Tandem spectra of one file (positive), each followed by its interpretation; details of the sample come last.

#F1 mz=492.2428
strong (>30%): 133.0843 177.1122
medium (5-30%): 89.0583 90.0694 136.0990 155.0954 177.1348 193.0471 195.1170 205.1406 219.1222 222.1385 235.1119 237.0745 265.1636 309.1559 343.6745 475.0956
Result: C22H38NO11+; most likely C22H34O11 as [M+NH4]+. No structure assigned. Class: Benzene and substituted derivatives. A better scan would help confirm this. (p = 0.88). Observed at 207 s.
Fragment ions: m/z 89.0583 C4H9O2+; m/z 133.0843 C6H13O3+; m/z 177.1122 C8H17O4+; m/z 193.0471 C10H9O4+; m/z 195.1170 C15H15+; m/z 219.1222 C10H19O5+; m/z 235.1119 C17H15O+; m/z 237.0745 C12H13O5+; m/z 265.1636 C12H25O6+; m/z 309.1559 C13H25O8+ (C9H13NO3 lost)
Ranked candidates for C22H34O11 [M+NH4]+: O=C(O)c1ccccc1C(=O)OCCOCCOCCOCCOCCOCCOCCO (in silico), p=0.10; something else, p=0.90

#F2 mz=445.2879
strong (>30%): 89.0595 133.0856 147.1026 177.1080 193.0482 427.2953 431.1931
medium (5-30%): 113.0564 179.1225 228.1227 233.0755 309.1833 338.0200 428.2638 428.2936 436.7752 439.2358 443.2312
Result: Precursor loses NH3 to 428.2638. By mass alone: 89.0595 C4H9O2+. Possible markers: 89.0595 (polyethylene glycol unit). Observed at 200 s.

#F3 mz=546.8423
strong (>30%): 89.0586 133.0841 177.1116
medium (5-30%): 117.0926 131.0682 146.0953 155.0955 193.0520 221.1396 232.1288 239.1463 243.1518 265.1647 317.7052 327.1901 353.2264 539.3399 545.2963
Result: By mass alone: 117.0926 C6H13O2+, 89.0586 C4H9O2+. Possible markers: 89.0586 (polyethylene glycol unit). Observed at 210 s.

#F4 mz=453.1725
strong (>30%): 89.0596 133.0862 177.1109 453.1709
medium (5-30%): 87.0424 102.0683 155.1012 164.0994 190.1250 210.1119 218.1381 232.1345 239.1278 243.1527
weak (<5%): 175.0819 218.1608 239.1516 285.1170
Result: Tentatively O=C(OCCOCCOCCO)c1ccc(C(=O)OCCOCCOCCO)cc1 or a related isomer (C20H30O10, [M+Na]+). Class: Benzene and substituted derivatives. This ion alone may not settle the call. (p = 0.50). Observed at 201 s.
Fragment ions: m/z 87.0424 C4H7O2+; m/z 89.0596 C4H9O2+; m/z 133.0862 C6H13O3+; m/z 177.1109 C8H17O4+; m/z 285.1170 C10H21O9+ (C10H9NaO lost); m/z 453.1709 C20H30NaO10+ precursor

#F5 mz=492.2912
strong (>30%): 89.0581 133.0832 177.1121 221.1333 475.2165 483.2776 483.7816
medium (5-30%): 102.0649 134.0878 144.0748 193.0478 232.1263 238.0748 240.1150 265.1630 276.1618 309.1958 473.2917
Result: By mass alone: 144.0748 C5H10N3O2+, 89.0581 C4H9O2+. Possible markers: 89.0581 (polyethylene glycol unit). Observed at 204 s.

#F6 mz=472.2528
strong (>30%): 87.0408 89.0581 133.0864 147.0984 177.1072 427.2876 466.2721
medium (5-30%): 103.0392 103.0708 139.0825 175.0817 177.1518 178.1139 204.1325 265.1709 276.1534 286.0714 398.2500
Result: Precursor loses C2H2O3 to 398.2500. By mass alone: 89.0581 C4H9O2+. Possible markers: 89.0581 (polyethylene glycol unit). Observed at 202 s.

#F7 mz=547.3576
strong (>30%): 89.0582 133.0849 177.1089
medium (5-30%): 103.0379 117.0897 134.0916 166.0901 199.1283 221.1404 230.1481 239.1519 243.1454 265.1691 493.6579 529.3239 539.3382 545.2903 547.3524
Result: By mass alone: 103.0379 C4H7O3+, 89.0582 C4H9O2+. Possible markers: 89.0582 (polyethylene glycol unit). Observed at 210 s.

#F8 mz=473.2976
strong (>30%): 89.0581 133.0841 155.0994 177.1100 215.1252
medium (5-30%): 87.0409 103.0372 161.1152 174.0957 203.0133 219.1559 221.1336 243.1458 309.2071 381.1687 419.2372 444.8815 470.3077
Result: Ion formula probably C21H45O11+. (p = 0.57). Observed at 224 s.
Fragment ions: m/z 89.0581 C4H9O2+; m/z 103.0372 C4H7O3+; m/z 133.0841 C6H13O3+; m/z 161.1152 C8H17O3+; m/z 177.1100 C8H17O4+; m/z 215.1252 C11H19O4+; m/z 221.1336 C17H17+; m/z 309.2071 C18H29O4+ (C3H16O7 lost)
Ranked candidates for C21H44O11 [M+H]+: COCCOCCOCCOCCOCCOCCOCCOCCOCCOCCO, p=0.38; something else, p=0.62

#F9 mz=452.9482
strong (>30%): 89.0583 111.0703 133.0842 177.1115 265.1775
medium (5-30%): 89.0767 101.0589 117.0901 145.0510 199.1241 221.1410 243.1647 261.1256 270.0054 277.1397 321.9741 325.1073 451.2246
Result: By mass alone: 89.0583 C4H9O2+. Possible markers: 89.0583 (polyethylene glycol unit). Ranked ion formulas (unconfirmed): C12H17BrCl2KN4O3+ 0.26. Observed at 222 s.

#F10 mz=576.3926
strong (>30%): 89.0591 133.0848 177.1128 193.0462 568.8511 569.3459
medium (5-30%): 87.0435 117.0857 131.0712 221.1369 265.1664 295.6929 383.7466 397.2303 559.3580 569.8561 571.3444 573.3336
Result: By mass alone: 89.0591 C4H9O2+, 87.0435 C4H7O2+. Possible markers: 89.0591 (polyethylene glycol unit). Observed at 212 s.

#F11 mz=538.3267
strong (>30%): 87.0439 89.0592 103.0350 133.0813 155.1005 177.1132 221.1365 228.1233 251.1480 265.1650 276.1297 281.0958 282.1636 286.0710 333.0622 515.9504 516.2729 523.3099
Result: By mass alone: 89.0592 C4H9O2+, 87.0439 C4H7O2+. Possible markers: 89.0592 (polyethylene glycol unit). Observed at 212 s.

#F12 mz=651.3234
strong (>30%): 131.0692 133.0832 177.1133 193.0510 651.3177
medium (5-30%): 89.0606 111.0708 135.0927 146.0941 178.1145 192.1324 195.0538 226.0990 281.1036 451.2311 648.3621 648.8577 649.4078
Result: Ion formula probably C30H51O15+. This ion alone may not settle the call. (p = 0.71). Observed at 219 s.
Fragment ions: m/z 89.0606 C4H9O2+; m/z 131.0692 C6H11O3+; m/z 177.1133 C8H17O4+; m/z 193.0510 C10H9O4+; m/z 281.1036 C14H17O6+; m/z 651.3177 C30H51O15+ precursor

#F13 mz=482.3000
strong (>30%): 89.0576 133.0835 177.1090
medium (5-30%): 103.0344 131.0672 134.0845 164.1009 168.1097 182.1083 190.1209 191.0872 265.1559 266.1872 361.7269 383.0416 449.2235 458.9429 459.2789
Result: Ion formula probably C22H44NO10+. This spectrum alone may not be enough to confirm it. Some main peaks are unassigned, so the spectrum may be mixed. Observed at 225 s.

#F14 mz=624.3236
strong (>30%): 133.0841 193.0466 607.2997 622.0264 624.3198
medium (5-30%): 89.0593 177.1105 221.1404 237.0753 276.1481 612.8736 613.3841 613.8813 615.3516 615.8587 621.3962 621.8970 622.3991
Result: Ion formula probably C28H50NO14+. This ion alone may not settle the call. Observed at 216 s.

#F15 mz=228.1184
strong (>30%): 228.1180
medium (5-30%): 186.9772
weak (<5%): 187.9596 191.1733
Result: The ion is C9H19NNaO4+. This ion alone may not settle the call. Observed at 235 s.

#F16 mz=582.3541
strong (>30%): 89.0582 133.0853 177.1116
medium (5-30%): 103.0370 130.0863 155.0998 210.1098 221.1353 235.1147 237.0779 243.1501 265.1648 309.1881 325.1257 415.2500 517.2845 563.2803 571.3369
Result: By mass alone: 103.0370 C4H7O3+, 89.0582 C4H9O2+. Possible markers: 89.0582 (polyethylene glycol unit). Observed at 215 s.

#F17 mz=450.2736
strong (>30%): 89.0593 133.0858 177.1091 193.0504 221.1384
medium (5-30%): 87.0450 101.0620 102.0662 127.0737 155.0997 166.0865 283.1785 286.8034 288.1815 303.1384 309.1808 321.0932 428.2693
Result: By mass alone: 89.0593 C4H9O2+, 87.0450 C4H7O2+. Possible markers: 89.0593 (polyethylene glycol unit). Observed at 202 s.

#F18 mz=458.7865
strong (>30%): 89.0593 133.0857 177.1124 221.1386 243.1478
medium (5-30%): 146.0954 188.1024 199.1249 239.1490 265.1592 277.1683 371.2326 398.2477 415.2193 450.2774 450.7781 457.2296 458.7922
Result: By mass alone: 89.0593 C4H9O2+. Possible markers: 89.0593 (polyethylene glycol unit). Observed at 202 s.

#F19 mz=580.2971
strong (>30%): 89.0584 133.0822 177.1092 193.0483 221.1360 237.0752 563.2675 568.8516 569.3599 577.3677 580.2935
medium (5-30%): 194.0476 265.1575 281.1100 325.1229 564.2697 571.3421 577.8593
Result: The ion is C26H46NO13+. Class: Benzene and substituted derivatives. A better scan would help confirm this. (p = 0.97). Observed at 213 s.
Fragment ions: m/z 89.0584 C4H9O2+; m/z 193.0483 C10H9O4+; m/z 221.1360 C10H21O5+; m/z 237.0752 C12H13O5+; m/z 265.1575 C19H21O+; m/z 563.2675 C26H43O13+ (NH3 lost); m/z 580.2935 C26H46NO13+ precursor

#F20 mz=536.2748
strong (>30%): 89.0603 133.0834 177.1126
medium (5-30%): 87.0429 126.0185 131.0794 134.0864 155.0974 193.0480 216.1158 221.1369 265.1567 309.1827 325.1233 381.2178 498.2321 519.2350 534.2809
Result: Ion formula probably C24H42NO12+. A better scan would help confirm this. Observed at 211 s.

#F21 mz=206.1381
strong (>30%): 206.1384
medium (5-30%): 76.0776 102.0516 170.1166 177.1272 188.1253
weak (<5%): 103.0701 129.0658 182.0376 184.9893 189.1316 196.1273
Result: The ion is C9H20NO4+. Observed at 212 s.

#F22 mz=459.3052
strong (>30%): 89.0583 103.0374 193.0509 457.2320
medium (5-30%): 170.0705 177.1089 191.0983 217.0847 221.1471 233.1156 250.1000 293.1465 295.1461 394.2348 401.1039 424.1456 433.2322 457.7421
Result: By mass alone: 103.0374 C4H7O3+, 89.0583 C4H9O2+. Possible markers: 89.0583 (polyethylene glycol unit). Observed at 200 s.

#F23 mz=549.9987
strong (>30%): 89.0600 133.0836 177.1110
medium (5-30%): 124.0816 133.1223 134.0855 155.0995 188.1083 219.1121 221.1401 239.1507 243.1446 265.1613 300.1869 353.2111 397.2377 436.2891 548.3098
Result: By mass alone: 133.1223 C7H17O2+, 89.0600 C4H9O2+. Possible markers: 89.0600 (polyethylene glycol unit). Observed at 231 s.

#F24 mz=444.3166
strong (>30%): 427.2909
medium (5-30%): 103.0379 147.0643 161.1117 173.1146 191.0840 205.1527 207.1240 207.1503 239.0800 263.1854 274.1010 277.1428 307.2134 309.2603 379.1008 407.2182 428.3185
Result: Precursor loses NH3 to 427.2909. By mass alone: 103.0379 C4H7O3+. Ranked ion formulas (unconfirmed): C26H42N3O3+ 0.20. Observed at 201 s.

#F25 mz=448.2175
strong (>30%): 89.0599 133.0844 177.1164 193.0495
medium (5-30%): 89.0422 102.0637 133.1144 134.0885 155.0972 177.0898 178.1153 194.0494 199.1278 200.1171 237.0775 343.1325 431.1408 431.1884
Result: Ion formula probably C20H34NO10+. (p = 0.64). Observed at 201 s.
Fragment ions: m/z 89.0599 C4H9O2+; m/z 133.0844 C6H13O3+; m/z 177.0898 C11H13O2+; m/z 193.0495 C10H9O4+; m/z 431.1884 C20H31O10+ (NH3 lost)

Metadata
Organism or sample type: Homo sapiens
MS platform: maXis
Preparation in this study: Skin swab extracts analysed by LC-MS/MS on a maXis qTOF instrument.
This injection: material: skin swab extract
Project: skin swabs
